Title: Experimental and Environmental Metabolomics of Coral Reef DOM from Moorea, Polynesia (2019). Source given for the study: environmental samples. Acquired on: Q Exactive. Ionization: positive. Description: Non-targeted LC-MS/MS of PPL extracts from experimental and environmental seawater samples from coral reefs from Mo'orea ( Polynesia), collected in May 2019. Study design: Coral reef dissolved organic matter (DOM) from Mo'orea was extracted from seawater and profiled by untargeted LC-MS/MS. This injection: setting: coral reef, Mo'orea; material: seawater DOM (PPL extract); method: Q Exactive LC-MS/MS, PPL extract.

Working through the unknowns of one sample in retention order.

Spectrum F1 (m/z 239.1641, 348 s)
79.0545;8.8 (C6H7+)
81.0701;8.7 (C6H9+)
91.0543;10.7 (C7H7+)
93.0699;13.7 (C7H9+)
95.0856;15.1 (C7H11+)
97.0649;14.0 (C6H9O+)
99.0805;11.4 (C6H11O+)
101.0597;14.4 (C5H9O2+)
105.0699;15.5 (C8H9+)
107.0856;10.5 (C8H11+)
109.0648;9.3 (C7H9O+)
109.1012;12.5 (C8H13+)
111.0441;9.3 (C6H7O2+)
111.0805;13.7 (C7H11O+)
119.0856;25.5 (C9H11+)
121.1012;27.3 (C9H13+)
123.0805;100.0 (C8H11O+)
133.1012;20.2 (C10H13+)
137.0598;8.6 (C8H9O2+)
137.0962;20.3 (C9H13O+)
141.0910;9.0 (C8H13O2+ (C6H10O lost))
147.1169;9.0 (C11H15+ (C3H8O3 lost))
161.0963;15.6 (C11H13O+ (C3H10O2 lost))
163.1119;10.7 (C11H15O+ (C3H8O2 lost))
175.1120;12.4 (C12H15O+ (C2H8O2 lost))
175.1482;12.0 (C13H19+ (CH2O2 + H2O lost))
177.1275;30.1 (C12H17O+ (C2H6O2 lost))
179.1066;11.9 (C11H15O2+ (C3H8O lost))
181.1223;9.3 (C11H17O2+ (C3H6O lost))
193.1224;14.8 (C12H17O2+ (C2H6O lost))
193.1588;33.7 (C13H21O+ (CH2O2 lost))
203.1067;9.8
203.1432;9.6 (C14H19O+ (2 H2O lost))
221.1187;14.7
221.1536;50.0 (C14H21O2+ (H2O lost))
239.1643;35.6 (C14H23O3+ (precursor))
-> Ion formula C14H23O3+; adduct and structure open. This scan alone may not settle the call.

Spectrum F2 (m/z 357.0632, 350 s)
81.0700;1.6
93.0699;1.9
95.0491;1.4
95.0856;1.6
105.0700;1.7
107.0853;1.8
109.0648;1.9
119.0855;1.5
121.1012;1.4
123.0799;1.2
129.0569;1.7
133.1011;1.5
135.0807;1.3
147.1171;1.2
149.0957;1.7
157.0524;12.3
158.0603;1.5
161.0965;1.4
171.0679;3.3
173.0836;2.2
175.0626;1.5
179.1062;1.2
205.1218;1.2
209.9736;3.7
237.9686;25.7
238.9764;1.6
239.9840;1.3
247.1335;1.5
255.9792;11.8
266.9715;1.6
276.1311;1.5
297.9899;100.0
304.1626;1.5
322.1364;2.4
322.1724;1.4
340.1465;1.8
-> Mass differences fit C3H9N to 297.9899. Candidate ion formulas, none certain: C18H14ClN2O4+ (89% of fragment height). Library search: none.

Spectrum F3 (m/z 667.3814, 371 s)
84.0809;48.8 (C5H10N+)
86.0965;33.0 (C5H12N+)
91.0543;2.3
119.0491;2.4
129.1023;100.0 (C6H13N2O+)
136.0758;63.5 (C8H10NO+)
183.1496;1.8
185.1648;13.1 (C10H21N2O+)
190.1227;3.8
202.1221;1.8
213.1599;6.0 (C11H21N2O2+)
235.1443;48.0 (C13H19N2O2+)
247.1443;13.3 (C14H19N2O2+)
249.1598;7.7 (C14H21N2O2+)
257.1289;3.0
263.1392;40.9 (C14H19N2O3+)
274.1546;6.6 (C15H20N3O2+)
275.1384;5.2 (C15H19N2O3+)
277.1552;3.3
292.1656;28.5 (C15H22N3O3+)
302.1497;2.4
303.2068;2.4
331.2023;4.6 (C19H27N2O3+)
376.2237;17.8 (C20H30N3O4+)
391.2350;2.1
405.2500;3.2
419.2306;1.7
426.2060;1.9
437.2213;1.9
504.3177;5.6 (C26H42N5O5+)
511.2926;4.1 (C28H39N4O5+)
532.3140;2.7
539.2852;4.6 (C29H39N4O6+)
639.3884;2.8
649.3699;5.7 (C35H49N6O6+ (H2O lost))
667.3835;24.3 (C35H51N6O7+ (precursor))
-> Likely formula C35H50N6O7 ([M+H]+, ion C35H51N6O7+).

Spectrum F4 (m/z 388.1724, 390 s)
93.0697;0.9 (C7H9+)
95.0857;1.0 (C7H11+)
97.0760;2.1
107.0857;1.0 (C8H11+)
109.0649;1.0 (C7H9O+)
110.0841;1.2
111.0918;1.6
119.0855;1.0 (C9H11+)
133.1009;1.0 (C10H13+)
137.1073;1.1
143.0637;3.6
145.0791;1.8
149.0962;0.9 (C10H13O+)
151.1231;2.7
152.1307;2.7
165.0918;1.0 (C10H13O2+)
175.0360;2.4 (C8H8NaO3+)
183.0951;8.5
184.0786;1.4
215.0673;17.2 (C11H12NaO3+)
216.0748;2.7 (C11H13NaO3+•)
217.0835;1.3 (C11H14NaO3+)
233.0782;1.6 (C11H14NaO4+)
243.0624;1.6 (C12H12NaO4+)
244.1002;1.4
261.1488;1.0 (C16H21O3+)
289.1440;1.5 (C17H21O4+ (C2H6NNaO2 lost))
293.1375;1.0
307.1539;2.0 (C17H23O5+ (C2H4NNaO lost))
325.1648;1.5 (C17H25O6+ (C2H2NNa lost))
328.1515;18.4 (C17H23NNaO4+ (C2H4O2 lost))
335.1482;1.9 (C18H23O6+ (CH4NNa lost))
335.1857;1.4 (C19H27O5+ (NNaO lost))
353.1591;2.4
353.1967;1.0
388.1727;100.0 (C19H27NNaO6+ (precursor))
-> Best ion formula, uncertain: C19H27NNaO6+. This ion alone may not settle the call.

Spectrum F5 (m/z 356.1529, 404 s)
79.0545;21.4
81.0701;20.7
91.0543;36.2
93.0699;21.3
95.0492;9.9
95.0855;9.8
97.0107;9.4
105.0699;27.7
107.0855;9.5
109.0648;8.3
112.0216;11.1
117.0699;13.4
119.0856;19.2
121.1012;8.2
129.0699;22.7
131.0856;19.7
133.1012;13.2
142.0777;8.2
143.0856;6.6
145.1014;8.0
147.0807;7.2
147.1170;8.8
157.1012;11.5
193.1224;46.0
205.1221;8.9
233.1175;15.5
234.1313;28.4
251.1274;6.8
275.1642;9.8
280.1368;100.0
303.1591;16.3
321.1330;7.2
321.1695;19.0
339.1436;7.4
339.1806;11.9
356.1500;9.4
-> Candidate ion formulas, none certain: C17H26NO5S+ (87% of fragment height). Top candidate: [M+H]+ of C17H25NO5S. Assuming C17H26NO5S+: fragments: 280.1368 C15H22NO2S+, 275.1642 C17H23O3+, 251.1274 C14H19O4+, 234.1313 C14H20NS+, 233.1175 C14H17O3+, 205.1221 C13H17O2+, 193.1224 C12H17O2+, 157.1012 C12H13+, 147.1170 C11H15+, 147.0807 C10H11O+, 145.1014 C11H13+, 143.0856 C11H11+, 133.1012 C10H13+, 131.0856 C10H11+, 129.0699 C10H9+, 121.1012 C9H13+, 119.0856 C9H11+, 117.0699 C9H9+, 112.0216 C5H6NS+, 109.0648 C7H9O+, 107.0855 C8H11+, 105.0699 C8H9+, 97.0107 C5H5S+, 95.0855 C7H11+, 95.0492 C6H7O+, 93.0699 C7H9+, 91.0543 C7H7+, 81.0701 C6H9+, 79.0545 C6H7+. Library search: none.

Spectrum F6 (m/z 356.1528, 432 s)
79.0545;28.7 (C6H7+)
80.0497;25.6 (C5H6N+)
81.0701;25.0 (C6H9+)
91.0543;26.7 (C7H7+)
93.0700;34.3 (C7H9+)
95.0857;16.4 (C7H11+)
97.0107;14.7 (C5H5S+)
105.0699;19.5 (C8H9+)
107.0856;25.9 (C8H11+)
111.0263;15.9 (C6H7S+)
112.0216;41.3 (C5H6NS+)
117.0699;21.9 (C9H9+)
119.0855;13.0 (C9H11+)
126.0372;25.3 (C6H8NS+)
129.0699;12.9 (C10H9+)
131.0855;28.2 (C10H11+)
133.1012;16.2 (C10H13+)
135.1167;12.1 (C10H15+)
138.0373;60.2 (C7H8NS+)
152.0530;22.6 (C8H10NS+)
157.1011;15.3 (C12H13+)
158.0272;45.1 (C6H8NO2S+)
159.1169;21.5 (C12H15+)
176.1436;14.6 (C12H18N+)
184.0429;27.9 (C8H10NO2S+)
198.0582;21.8 (C9H12NO2S+)
208.1156;13.9 (C12H18NS+)
234.1313;50.6 (C14H20NS+)
257.1540;12.5 (C17H21O2+ (H5NO3S lost))
275.1642;20.1 (C17H23O3+ (H3NO2S lost))
280.1369;100.0 (C15H22NO2S+ (C2H4O3 lost))
293.1750;14.6 (C17H25O4+ (HNOS lost))
303.1591;28.1
321.1699;42.5
339.1805;21.3
356.1503;25.6 (C17H26NO5S+ (precursor))
-> Best ion formula, uncertain: C17H26NO5S+.

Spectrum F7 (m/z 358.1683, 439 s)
79.0544;2.6
81.0701;4.9 (C6H9+)
83.0856;1.9
87.0263;2.2
88.0395;3.1
91.0543;4.1 (C7H7+)
93.0699;3.9
94.0651;2.8
95.0490;2.0
95.0855;3.4
97.0108;2.4
99.0262;2.6
105.0700;2.9
107.0854;3.3
109.1013;2.5
111.0263;5.6 (C6H7S+)
112.0216;8.2 (C5H6NS+)
119.0857;3.4
121.1010;2.2
123.0263;2.0
124.0217;3.0
133.1018;2.0
138.0374;3.6
140.0378;3.6
152.0528;2.3
178.1588;3.0
183.1200;3.2
229.1259;2.3
236.1469;33.3 (C14H22NS+)
277.1777;1.9
282.1524;100.0 (C15H24NO2S+ (C2H4O3 lost))
295.1535;2.0
305.1747;3.3
323.1482;2.2
323.1850;5.3
358.1675;11.1 (C17H28NO5S+ (precursor))
-> Best ion formula, uncertain: C17H28NO5S+.

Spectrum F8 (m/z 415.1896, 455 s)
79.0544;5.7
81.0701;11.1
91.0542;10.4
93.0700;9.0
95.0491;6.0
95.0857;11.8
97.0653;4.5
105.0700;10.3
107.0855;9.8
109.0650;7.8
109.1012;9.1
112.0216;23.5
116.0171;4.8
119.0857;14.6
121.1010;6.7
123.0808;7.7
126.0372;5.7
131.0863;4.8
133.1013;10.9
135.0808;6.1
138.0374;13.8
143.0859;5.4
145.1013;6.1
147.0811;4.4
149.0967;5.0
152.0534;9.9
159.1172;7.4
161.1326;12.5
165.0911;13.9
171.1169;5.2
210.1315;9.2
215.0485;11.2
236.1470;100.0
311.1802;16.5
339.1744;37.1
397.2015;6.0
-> Candidate ion formulas, none certain: C19H31N2O6S+ (95% of fragment height). Assuming C19H31N2O6S+: assigned ions: 339.1744 C17H27N2O3S+, 236.1470 C14H22NS+, 210.1315 C12H20NS+, 171.1169 C13H15+, 165.0911 C10H13O2+, 161.1326 C12H17+, 159.1172 C12H15+, 152.0534 C8H10NS+, 149.0967 C10H13O+, 147.0811 C10H11O+, 145.1013 C11H13+, 143.0859 C11H11+, 138.0374 C7H8NS+, 135.0808 C9H11O+, 133.1013 C10H13+, 131.0863 C10H11+, 126.0372 C6H8NS+, 123.0808 C8H11O+, 121.1010 C9H13+, 119.0857 C9H11+, 116.0171 C4H6NOS+, 112.0216 C5H6NS+, 109.1012 C8H13+, 109.0650 C7H9O+, 107.0855 C8H11+, 105.0700 C8H9+, 97.0653 C6H9O+, 95.0857 C7H11+, 95.0491 C6H7O+, 93.0700 C7H9+, 91.0542 C7H7+, 81.0701 C6H9+, 79.0544 C6H7+. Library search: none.

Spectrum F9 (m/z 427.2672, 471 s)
79.0543;3.4 (C6H7+)
81.0699;7.0 (C6H9+)
85.0649;4.2 (C5H9O+)
89.0598;3.3 (C4H9O2+)
91.0543;3.7 (C7H7+)
93.0699;6.5 (C7H9+)
95.0491;4.7 (C6H7O+)
95.0858;8.0 (C7H11+)
96.0443;8.3
99.0439;4.7 (C5H7O2+)
105.0336;3.8 (C7H5O+)
105.0699;4.6 (C8H9+)
107.0854;5.5 (C8H11+)
109.0647;4.7 (C7H9O+)
109.1012;7.8 (C8H13+)
115.0868;35.6
119.0856;4.1 (C9H11+)
121.1012;7.1 (C9H13+)
123.0808;3.4 (C8H11O+)
126.0547;4.9
133.1009;5.6 (C10H13+)
135.0801;5.2 (C9H11O+)
143.0856;3.7 (C11H11+)
144.0655;16.0
145.1008;5.8 (C11H13+)
147.1169;5.1 (C11H15+)
152.1069;4.5
157.1009;4.9 (C12H13+)
159.1166;4.5 (C12H15+)
161.0955;4.2 (C11H13O+)
171.1170;4.1 (C13H15+)
173.0959;3.4 (C12H13O+)
175.1119;3.7 (C12H15O+)
320.2224;5.2
409.3074;4.4
427.2661;100.0 (C21H40NaO7+ (precursor))
-> Likely formula C21H40O7 ([M+Na]+, ion C21H40NaO7+). This ion alone may not settle the call.

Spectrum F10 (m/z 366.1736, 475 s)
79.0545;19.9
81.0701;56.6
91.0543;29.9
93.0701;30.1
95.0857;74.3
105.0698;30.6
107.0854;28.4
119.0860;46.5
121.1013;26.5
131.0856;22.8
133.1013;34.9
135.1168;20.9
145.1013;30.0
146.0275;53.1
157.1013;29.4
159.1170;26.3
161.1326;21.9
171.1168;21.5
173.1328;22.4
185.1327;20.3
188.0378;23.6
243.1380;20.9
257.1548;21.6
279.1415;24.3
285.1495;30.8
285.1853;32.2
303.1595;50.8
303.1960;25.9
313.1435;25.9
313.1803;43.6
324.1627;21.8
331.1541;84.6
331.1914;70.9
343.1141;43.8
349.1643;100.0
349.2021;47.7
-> Mass differences fit C2H2O to 324.1627. By mass alone: 173.1328 C13H17+, 171.1168 C13H15+, 161.1326 C12H17+, 159.1170 C12H15+, 157.1013 C12H13+, 145.1013 C11H13+, 135.1168 C10H15+, 133.1013 C10H13+, 131.0856 C10H11+, 121.1013 C9H13+, 119.0860 C9H11+, 107.0854 C8H11+, 105.0698 C8H9+, 95.0857 C7H11+, 93.0701 C7H9+, 91.0543 C7H7+, 81.0701 C6H9+, 79.0545 C6H7+. No confident formula. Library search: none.

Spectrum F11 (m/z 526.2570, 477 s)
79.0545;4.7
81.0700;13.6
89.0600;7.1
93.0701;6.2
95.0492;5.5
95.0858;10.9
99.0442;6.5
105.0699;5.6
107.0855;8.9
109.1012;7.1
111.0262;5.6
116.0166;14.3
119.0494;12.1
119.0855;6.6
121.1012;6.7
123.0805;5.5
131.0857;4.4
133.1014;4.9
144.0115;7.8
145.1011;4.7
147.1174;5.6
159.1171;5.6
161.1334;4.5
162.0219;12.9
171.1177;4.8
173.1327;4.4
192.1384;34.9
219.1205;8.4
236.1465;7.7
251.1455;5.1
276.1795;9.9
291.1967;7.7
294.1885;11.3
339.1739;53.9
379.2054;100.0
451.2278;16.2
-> By mass alone: 159.1171 C12H15+, 123.0805 C8H11O+, 121.1012 C9H13+, 119.0855 C9H11+, 109.1012 C8H13+, 107.0855 C8H11+, 105.0699 C8H9+, 99.0442 C5H7O2+, 95.0858 C7H11+, 95.0492 C6H7O+, 93.0701 C7H9+, 89.0600 C4H9O2+, 81.0700 C6H9+. No confident formula. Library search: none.

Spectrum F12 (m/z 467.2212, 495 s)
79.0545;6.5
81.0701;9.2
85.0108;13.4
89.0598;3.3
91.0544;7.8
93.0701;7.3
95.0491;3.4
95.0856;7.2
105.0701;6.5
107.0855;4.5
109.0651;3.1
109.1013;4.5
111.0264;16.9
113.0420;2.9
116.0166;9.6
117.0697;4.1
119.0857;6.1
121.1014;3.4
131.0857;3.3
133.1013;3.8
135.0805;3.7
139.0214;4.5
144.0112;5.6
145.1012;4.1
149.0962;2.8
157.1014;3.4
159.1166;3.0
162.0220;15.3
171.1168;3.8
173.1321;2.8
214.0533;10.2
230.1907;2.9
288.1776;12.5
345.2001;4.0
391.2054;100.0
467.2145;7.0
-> Candidate ion formulas, none certain: C23H35N2O6S+ (100% of fragment height). Assuming C23H35N2O6S+: peaks explained: 391.2054 C21H31N2O3S+, 345.2001 C20H29N2OS+, 288.1776 C18H26NS+, 214.0533 C9H12NO3S+, 162.0220 C5H8NO3S+, 145.1012 C11H13+, 144.0112 C5H6NO2S+, 139.0214 C7H7OS+, 119.0857 C9H11+, 117.0697 C9H9+, 116.0166 C4H6NOS+, 111.0264 C6H7S+, 109.1013 C8H13+, 107.0855 C8H11+, 105.0701 C8H9+, 95.0856 C7H11+, 93.0701 C7H9+, 91.0544 C7H7+, 85.0108 C4H5S+, 81.0701 C6H9+, 79.0545 C6H7+. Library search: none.

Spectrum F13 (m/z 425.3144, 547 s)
79.0544;13.2 (C6H7+)
81.0701;29.8 (C6H9+)
83.0858;11.5 (C6H11+)
89.0599;27.2
91.0542;10.8 (C7H7+)
93.0701;17.8 (C7H9+)
95.0855;29.9 (C7H11+)
97.1012;11.2 (C7H13+)
105.0701;15.3 (C8H9+)
107.0855;14.6 (C8H11+)
109.0649;11.9 (C7H9O+)
109.1012;21.9 (C8H13+)
119.0856;15.7 (C9H11+)
121.0646;12.9 (C8H9O+)
121.1012;15.6 (C9H13+)
123.1169;11.8 (C9H15+)
131.0859;11.4 (C10H11+)
133.0860;14.4
133.1012;15.4 (C10H13+)
135.0806;11.4 (C9H11O+)
135.1170;13.8 (C10H15+)
142.0265;15.7 (C2H9NO4P+)
143.0855;13.9 (C11H11+)
145.1015;13.1 (C11H13+)
149.0968;10.1 (C10H13O+)
157.1012;19.1 (C12H13+)
159.0805;9.8 (C11H11O+)
159.1170;14.2 (C12H15+)
163.1116;11.2 (C11H15O+)
171.0803;24.9 (C12H11O+)
185.0963;11.3 (C13H13O+)
214.9889;10.3
266.2845;35.0 (C18H36N+)
284.2293;13.5
284.2948;100.0 (C18H38NO+)
382.2728;22.7 (C18H41NO5P+ (C2H5N lost))
-> Likely formula C20H45N2O5P ([M+H]+, ion C20H46N2O5P+).
Structure candidates for C20H45N2O5P [M+H]+, most likely first: CCCCCCCCCCCCCCCC(O)C(N)COP(=O)(O)OCCN (in silico), p=10%; not listed, p=90%

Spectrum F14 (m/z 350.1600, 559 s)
79.0545;26.6 (C6H7+)
81.0701;14.4 (C6H9+)
86.0237;8.0 (C3H4NO2+)
88.0394;19.8 (C3H6NO2+)
91.0543;100.0 (C7H7+)
93.0700;12.7 (C7H9+)
95.0492;13.2 (C6H7O+)
95.0855;5.9 (C7H11+)
103.0541;8.0 (C8H7+)
105.0700;37.4 (C8H9+)
109.1012;34.5 (C8H13+)
115.0543;43.0 (C9H7+)
116.0622;15.6 (C9H8+•)
117.0699;62.5 (C9H9+)
119.0856;10.6 (C9H11+)
121.1012;13.7 (C9H13+)
128.0342;18.1 (C5H6NO3+)
129.0699;50.0 (C10H9+)
130.0778;6.8
131.0856;49.1 (C10H11+)
133.1012;9.1 (C10H13+)
135.0804;5.4 (C9H11O+)
144.0936;5.7
146.0448;25.2 (C5H8NO4+)
159.1172;9.4 (C12H15+)
161.0961;11.4 (C11H13O+)
163.1118;19.0 (C11H15O+)
174.0399;19.0 (C6H8NO5+)
181.1221;8.1 (C11H17O2+)
192.0504;9.2 (C6H10NO6+)
207.1017;21.2 (C12H15O3+)
225.1122;8.5 (C12H17O4+)
287.2008;9.6
297.1841;8.2
315.1961;14.8
333.2066;8.7
-> Likely formula C18H23NO6 ([M+H]+, ion C18H24NO6+).
Structure candidates for C18H23NO6 [M+H]+, most likely first: C=CCCCCCC#CC#CCOCC(=O)NC(CC(=O)O)C(=O)O (in silico), p=18%; not listed, p=82%

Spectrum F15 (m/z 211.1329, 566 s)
79.0544;5.0 (C6H7+)
81.0700;10.1 (C6H9+)
83.0856;3.4 (C6H11+)
85.0285;5.2 (C4H5O2+)
91.0542;7.7 (C7H7+)
93.0699;5.8 (C7H9+)
95.0855;11.2 (C7H11+)
105.0699;5.3 (C8H9+)
107.0856;3.7 (C8H11+)
109.1012;5.4 (C8H13+)
117.0699;5.0 (C9H9+ (C3H10O3 lost))
119.0855;5.7 (C9H11+ (C3H8O3 lost))
128.0620;5.0 (C10H8+•)
129.0699;13.1 (C10H9+ (C2H10O3 lost))
131.0855;7.4 (C10H11+ (C2H8O3 lost))
133.1012;4.7 (C10H13+ (C2H6O3 lost))
135.1167;3.4 (C10H15+ (C2H4O3 lost))
137.1325;2.1 (C10H17+ (C2H2O3 lost))
141.0699;12.0 (C11H9+ (CH10O3 lost))
142.0779;2.2 (C11H10+•)
143.0855;9.2 (C11H11+ (CH8O3 lost))
154.0778;4.7
155.0855;19.8
157.1012;4.3 (C12H13+ (3 H2O lost))
167.0856;3.7
168.0933;2.6
169.1012;21.1
169.1220;3.5 (C10H17O2+ (C2H2O lost))
170.1089;2.6
175.1483;5.6
181.1013;3.1
182.1092;2.6
183.1168;8.6
193.1586;2.4
196.1248;2.4
211.1327;100.0 (C12H19O3+ (precursor))
-> Best ion formula, uncertain: C12H19O3+.

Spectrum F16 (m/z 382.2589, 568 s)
79.0544;28.0 (C6H7+)
81.0701;34.8 (C6H9+)
85.0285;50.2 (C4H5O2+)
91.0543;21.6 (C7H7+)
93.0701;35.7 (C7H9+)
95.0855;74.4 (C7H11+)
97.0649;18.2 (C6H9O+)
99.0441;17.5 (C5H7O2+)
105.0702;34.1 (C8H9+)
107.0856;29.3 (C8H11+)
109.0648;18.9 (C7H9O+)
109.1012;60.6 (C8H13+)
117.0699;19.0 (C9H9+)
119.0855;32.9 (C9H11+)
121.1009;28.0 (C9H13+)
131.0858;19.7 (C10H11+)
133.1012;39.6 (C10H13+)
137.0962;67.6 (C9H13O+)
145.1017;28.3 (C11H13+)
147.1167;33.9 (C11H15+)
155.1067;73.9 (C9H15O2+)
157.1015;51.1 (C12H13+)
159.1170;17.2 (C12H15+)
175.1118;71.7 (C12H15O+)
210.1045;47.1 (C15H14O+•)
211.0886;100.0
228.1148;60.2
280.1907;62.5 (C16H26NO3+)
287.1648;21.1 (C18H23O3+ (C3H13NO2 lost))
301.2170;17.4 (C20H29O2+ (CH7NO3 lost))
319.1912;19.8 (C19H27O4+ (C2H9NO lost))
329.2119;17.9 (C21H29O3+ (2 H2O + NH3 lost))
333.1703;17.0
347.1857;29.5
364.2030;45.2
365.1974;17.5
-> Best ion formula, uncertain: C21H36NO5+.
